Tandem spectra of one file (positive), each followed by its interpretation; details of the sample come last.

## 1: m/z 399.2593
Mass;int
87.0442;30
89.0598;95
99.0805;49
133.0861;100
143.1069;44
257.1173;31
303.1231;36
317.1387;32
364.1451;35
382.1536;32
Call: Small ions: 143.1069 C8H15O2+, 133.0861 C6H13O3+, 99.0805 C6H11O+, 89.0598 C4H9O2+, 87.0442 C4H7O2+. Often a marker: 133.0861 (polyethylene glycol unit), 89.0598 (polyethylene glycol unit); isomers are possible. Observed at 4.7 min.

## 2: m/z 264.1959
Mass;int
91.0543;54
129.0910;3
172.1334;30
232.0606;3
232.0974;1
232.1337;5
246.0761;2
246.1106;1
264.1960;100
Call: Small ions: 172.1334 C9H18NO2+, 129.0910 C7H13O2+, 91.0543 C7H7+. Often a marker: 91.0543 (benzyl or tropylium); isomers are possible. Observed at 4.8 min.

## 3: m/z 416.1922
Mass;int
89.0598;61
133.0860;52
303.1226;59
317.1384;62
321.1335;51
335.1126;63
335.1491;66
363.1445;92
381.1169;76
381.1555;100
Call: Small ions: 133.0860 C6H13O3+, 89.0598 C4H9O2+. Often a marker: 133.0860 (polyethylene glycol unit), 89.0598 (polyethylene glycol unit); isomers are possible. Observed at 4.8 min.

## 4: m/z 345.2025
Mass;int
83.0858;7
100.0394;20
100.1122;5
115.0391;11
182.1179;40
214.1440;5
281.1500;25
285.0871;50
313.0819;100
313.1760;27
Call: Small ions: 115.0391 C5H7O3+, 100.1122 C6H14N+, 100.0394 C4H6NO2+, 83.0858 C6H11+. Observed at 4.8 min.

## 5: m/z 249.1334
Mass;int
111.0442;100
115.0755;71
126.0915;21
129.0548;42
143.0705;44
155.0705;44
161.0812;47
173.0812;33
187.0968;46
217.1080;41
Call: Small ions: 173.0812 C8H13O4+, 161.0812 C7H13O4+, 143.0705 C7H11O3+, 129.0548 C6H9O3+, 126.0915 C7H12NO+, 115.0755 C6H11O2+. Observed at 4.8 min.

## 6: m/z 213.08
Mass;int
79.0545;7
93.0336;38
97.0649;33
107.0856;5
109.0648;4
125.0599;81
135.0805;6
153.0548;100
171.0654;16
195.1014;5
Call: Small ions: 135.0805 C9H11O+, 107.0856 C8H11+, 97.0649 C6H9O+, 93.0336 C6H5O+, 79.0545 C6H7+. Observed at 4.8 min.

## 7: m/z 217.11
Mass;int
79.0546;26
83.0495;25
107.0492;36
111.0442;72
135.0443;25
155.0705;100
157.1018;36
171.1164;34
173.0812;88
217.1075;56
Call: Small ions: 171.1164 C13H15+, 157.1018 C12H13+, 83.0495 C5H7O+, 79.0546 C6H7+. Observed at 4.8 min.

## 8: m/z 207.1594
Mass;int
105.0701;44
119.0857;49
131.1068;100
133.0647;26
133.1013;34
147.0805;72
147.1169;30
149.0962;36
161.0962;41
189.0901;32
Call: Small ions: 131.1068 C7H15O2+. Observed at 4.8 min.

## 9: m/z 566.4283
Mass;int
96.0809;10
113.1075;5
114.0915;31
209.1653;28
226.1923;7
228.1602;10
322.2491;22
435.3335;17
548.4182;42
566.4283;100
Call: Small ions: 114.0915 C6H12NO+, 113.1075 C6H13N2+, 96.0809 C6H10N+. Observed at 4.8 min.

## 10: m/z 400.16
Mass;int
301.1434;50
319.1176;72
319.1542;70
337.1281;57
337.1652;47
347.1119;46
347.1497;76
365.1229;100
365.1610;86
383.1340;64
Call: No confident match or formula. Observed at 4.9 min.

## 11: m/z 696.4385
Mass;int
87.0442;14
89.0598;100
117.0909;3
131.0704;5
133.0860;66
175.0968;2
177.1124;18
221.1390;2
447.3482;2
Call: Small ions: 133.0860 C6H13O3+, 131.0704 C6H11O3+, 89.0598 C4H9O2+, 87.0442 C4H7O2+. Often a marker: 133.0860 (polyethylene glycol unit), 89.0598 (polyethylene glycol unit); isomers are possible. Observed at 4.9 min.

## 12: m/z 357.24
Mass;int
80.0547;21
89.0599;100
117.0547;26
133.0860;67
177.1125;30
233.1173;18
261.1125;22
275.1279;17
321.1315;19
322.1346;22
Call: Small ions: 133.0860 C6H13O3+, 117.0547 C5H9O3+, 89.0599 C4H9O2+. Often a marker: 133.0860 (polyethylene glycol unit), 89.0599 (polyethylene glycol unit); isomers are possible. Observed at 4.9 min.

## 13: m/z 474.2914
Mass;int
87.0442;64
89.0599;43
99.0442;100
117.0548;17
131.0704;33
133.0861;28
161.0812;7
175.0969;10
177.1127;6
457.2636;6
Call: Small ions: 161.0812 C7H13O4+, 133.0861 C6H13O3+, 131.0704 C6H11O3+, 117.0548 C5H9O3+, 99.0442 C5H7O2+, 89.0599 C4H9O2+, 87.0442 C4H7O2+. Often a marker: 133.0861 (polyethylene glycol unit), 89.0599 (polyethylene glycol unit); isomers are possible. Observed at 4.9 min.

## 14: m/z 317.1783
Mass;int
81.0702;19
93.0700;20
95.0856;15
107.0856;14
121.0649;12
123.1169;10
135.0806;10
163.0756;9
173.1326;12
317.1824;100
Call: Small ions: 173.1326 C13H17+, 123.1169 C9H15+, 107.0856 C8H11+, 95.0856 C7H11+, 93.0700 C7H9+, 81.0702 C6H9+. Observed at 4.9 min.

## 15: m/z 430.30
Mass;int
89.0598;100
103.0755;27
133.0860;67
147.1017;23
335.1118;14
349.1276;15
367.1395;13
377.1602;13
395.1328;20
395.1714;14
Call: Small ions: 147.1017 C7H15O3+, 133.0860 C6H13O3+, 103.0755 C5H11O2+, 89.0598 C4H9O2+. Often a marker: 133.0860 (polyethylene glycol unit), 89.0598 (polyethylene glycol unit); isomers are possible. Observed at 4.9 min.

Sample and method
Source given for the study: environmental samples
Acquired on: Q Exactive
Material: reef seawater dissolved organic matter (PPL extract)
Extract: solid-phase extraction (PPL)
Setting: coral reef, Moorea
Dataset: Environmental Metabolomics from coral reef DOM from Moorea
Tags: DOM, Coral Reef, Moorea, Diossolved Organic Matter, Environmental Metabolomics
